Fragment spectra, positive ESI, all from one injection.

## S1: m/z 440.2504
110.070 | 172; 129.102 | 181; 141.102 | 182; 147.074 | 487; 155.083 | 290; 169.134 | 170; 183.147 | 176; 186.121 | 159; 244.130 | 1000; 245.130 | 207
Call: Likely formula C20H33N5O6 ([M+H]+, ion C20H34N5O6+). This scan alone may not settle the call. Estimated probability 0.89. Elutes at 207 s.
Possible structures for C20H33N5O6 [M+H]+ (probability): CC(C)C(NC(=O)C1CCCN1)C(=O)N1CCCC1C(=O)NC(CCC(N)=O)C(=O)O (in silico) (0.13); not listed (0.87)
Peak formulas, by exact mass: 110.070 C5H8N3+; 129.102 C6H13N2O+; 141.102 C7H13N2O+; 169.134 C9H17N2O+; 183.147 C10H19N2O+

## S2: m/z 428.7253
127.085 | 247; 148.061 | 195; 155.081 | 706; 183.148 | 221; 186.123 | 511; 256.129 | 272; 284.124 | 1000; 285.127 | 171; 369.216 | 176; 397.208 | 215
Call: No formula scored well. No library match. Elutes at 210 s.

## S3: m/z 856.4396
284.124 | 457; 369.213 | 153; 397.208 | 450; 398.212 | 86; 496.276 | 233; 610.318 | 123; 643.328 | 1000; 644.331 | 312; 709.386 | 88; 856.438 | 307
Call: Likely formula C37H61N9O14 ([M+H]+, ion C37H62N9O14+). Likely class: Carboxylic acids and derivatives. Estimated probability 0.85. Elutes at 208 s.
Possible structures for C37H61N9O14 [M+H]+ (probability): CCC(C)C(NC(=O)C(CCC(=O)O)NC(=O)CNC(=O)C1CCCN1C(=O)C(NC(=O)C(N)CC(N)=O)C(C)C)C(=O)NC(C(=O)NC(CCC(=O)O)C(=O)O)C(C)C (in silico) (0.07); CC(C)CC(NC(=O)C(CCC(=O)O)NC(=O)CNC(=O)C1CCCN1C(=O)C(NC(=O)C(N)CC(N)=O)C(C)C)C(=O)NC(C(=O)NC(CCC(=O)O)C(=O)O)C(C)C (in silico) (0.04); not listed (0.89)

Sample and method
Source: Staphylococcus aureus
Instrument: impact
Run details: strain: D712; medium: CA-MHB; method: positive polarity, MS2; time: 0.75 h
Dataset: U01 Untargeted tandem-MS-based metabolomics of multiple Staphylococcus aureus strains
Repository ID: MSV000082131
